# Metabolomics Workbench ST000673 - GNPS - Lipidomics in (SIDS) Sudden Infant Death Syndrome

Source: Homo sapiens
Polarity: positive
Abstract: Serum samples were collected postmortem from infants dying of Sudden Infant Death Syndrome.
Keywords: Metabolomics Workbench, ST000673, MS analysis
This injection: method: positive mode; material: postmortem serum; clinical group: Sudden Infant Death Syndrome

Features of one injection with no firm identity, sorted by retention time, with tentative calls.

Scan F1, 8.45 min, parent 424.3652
(71.0843, 27)
(89.0609, 124)
(133.0875, 151)
(177.1117, 60)
(239.1494, 1000) "C10H23O6+"
(295.2182, 36)
(325.2948, 62)
(407.2597, 96)
(407.3273, 299)
(424.3619, 988) "C22H50NO6+ (precursor)"
-> Likely Laureth-5, CCCCCCCCCCCCOCCOCCOCCOCCOCCO or a close isomer (C22H46O6, [M+NH4]+).
Structure candidates for C22H46O6 [M+NH4]+, most likely first: 0.36 Laureth-5, CCCCCCCCCCCCOCCOCCOCCOCCOCCO; 0.04 CCCCCCCCCCC(C)OCCOCCOCCOCCOCCO; 0.60 other

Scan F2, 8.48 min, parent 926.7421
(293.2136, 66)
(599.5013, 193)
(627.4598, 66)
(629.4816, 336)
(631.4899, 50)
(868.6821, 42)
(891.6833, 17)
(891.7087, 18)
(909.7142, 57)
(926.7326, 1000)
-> Precursor loses NH3 to 909.7142. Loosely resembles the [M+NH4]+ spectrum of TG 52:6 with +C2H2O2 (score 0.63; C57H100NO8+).

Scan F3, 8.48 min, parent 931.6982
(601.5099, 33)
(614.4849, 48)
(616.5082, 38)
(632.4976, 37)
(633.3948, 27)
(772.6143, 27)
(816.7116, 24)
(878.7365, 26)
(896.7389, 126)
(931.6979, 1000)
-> Tentative composition C57H96NaO8+. This ion alone may not settle the call.

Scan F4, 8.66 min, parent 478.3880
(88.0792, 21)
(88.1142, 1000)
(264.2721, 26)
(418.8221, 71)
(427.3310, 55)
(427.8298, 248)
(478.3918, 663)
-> Tentative composition C29H52NO4+. A better scan would help confirm this. Much of the strong signal is not assigned to this ion.

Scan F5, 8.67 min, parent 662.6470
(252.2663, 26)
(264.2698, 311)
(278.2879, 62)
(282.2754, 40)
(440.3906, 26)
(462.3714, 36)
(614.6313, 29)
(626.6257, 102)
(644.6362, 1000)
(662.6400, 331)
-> Precursor loses H2O to 644.6362, 2 H2O to 626.6257. Formula candidates: C43H84NO3+, score 0.93. If right, neutral C43H83NO3, [M+H]+. Assuming C43H84NO3+: fragments: 644.6362 C43H82NO2+, 626.6257 C43H80NO+, 264.2698 C18H34N+. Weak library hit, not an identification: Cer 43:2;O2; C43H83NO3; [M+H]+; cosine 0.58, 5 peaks.

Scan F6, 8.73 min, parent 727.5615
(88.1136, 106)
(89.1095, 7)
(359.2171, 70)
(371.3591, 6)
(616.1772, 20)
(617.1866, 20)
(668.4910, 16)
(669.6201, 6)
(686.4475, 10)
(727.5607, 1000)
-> Composition C47H76NaO4+; not identified further. This ion alone may not settle the call.

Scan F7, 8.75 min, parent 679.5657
(59.0642, 75)
(147.1187, 74)
(287.2734, 39)
(293.2066, 178)
(311.2249, 183)
(368.1699, 59)
(369.3523, 1000) "C27H45+"
(581.5238, 93)
(620.6276, 76)
(661.6714, 99)
-> Tentative composition C45H75O4+. This ion alone may not settle the call.

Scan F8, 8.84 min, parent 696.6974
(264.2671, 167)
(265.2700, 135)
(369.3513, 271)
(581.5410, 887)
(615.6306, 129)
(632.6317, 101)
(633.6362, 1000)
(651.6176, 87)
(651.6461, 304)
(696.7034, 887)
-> Likely inorganic or metal-containing ion. A better scan would help confirm this.

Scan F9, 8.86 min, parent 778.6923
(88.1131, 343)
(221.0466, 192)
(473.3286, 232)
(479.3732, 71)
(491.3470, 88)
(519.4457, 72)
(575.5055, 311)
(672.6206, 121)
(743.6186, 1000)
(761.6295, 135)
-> Tentative composition C48H92NO6+. A better scan would help confirm this.

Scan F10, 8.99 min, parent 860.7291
(547.4725, 73) "C35H63O4+"
(561.4494, 200) "C35H61O5+"
(563.4647, 147) "C35H63O5+"
(575.5043, 68) "C37H67O4+"
(587.4666, 149) "C37H63O5+"
(589.4825, 148) "C37H65O5+"
(615.4976, 155) "C39H67O5+"
(759.5707, 51)
(843.7014, 516) "C53H95O7+"
(860.7301, 1000) "C53H98NO7+ (precursor)"
-> Tentative composition C53H98NO7+.

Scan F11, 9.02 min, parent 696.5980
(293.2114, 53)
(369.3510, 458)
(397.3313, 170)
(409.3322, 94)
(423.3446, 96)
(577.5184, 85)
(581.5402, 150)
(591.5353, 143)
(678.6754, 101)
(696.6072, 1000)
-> Formula candidates: C45H78NO4+, score 0.11.

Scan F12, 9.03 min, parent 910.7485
(589.4834, 81) "C37H65O5+"
(597.4875, 85) "C39H65O4+"
(599.5039, 233) "C39H67O4+"
(601.5192, 176) "C39H69O4+"
(611.4681, 250) "C39H63O5+"
(613.4827, 536) "C39H65O5+"
(615.4994, 160) "C39H67O5+"
(852.6823, 137)
(875.7110, 135) "C57H95O6+"
(893.7211, 1000) "C57H97O7+"
-> C57H100NO7+; most likely C57H96O7 as [M+NH4]+. No structure assigned.

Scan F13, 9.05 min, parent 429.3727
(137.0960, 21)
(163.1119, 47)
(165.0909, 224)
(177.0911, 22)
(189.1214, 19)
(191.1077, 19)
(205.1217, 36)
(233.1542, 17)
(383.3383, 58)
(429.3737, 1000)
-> Formula candidates: C29H49O2+, score 0.44.

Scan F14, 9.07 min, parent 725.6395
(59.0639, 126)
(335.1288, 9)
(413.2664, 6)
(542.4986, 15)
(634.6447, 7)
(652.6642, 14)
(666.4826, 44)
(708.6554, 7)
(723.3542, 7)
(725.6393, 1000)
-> Composition C43H85N2O6+; not identified further. This ion alone may not settle the call.

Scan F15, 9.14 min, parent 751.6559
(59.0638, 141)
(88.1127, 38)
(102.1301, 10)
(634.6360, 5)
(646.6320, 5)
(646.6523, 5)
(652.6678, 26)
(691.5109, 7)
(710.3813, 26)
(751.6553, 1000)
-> Tentative composition C45H87N2O6+. This ion alone may not settle the call.
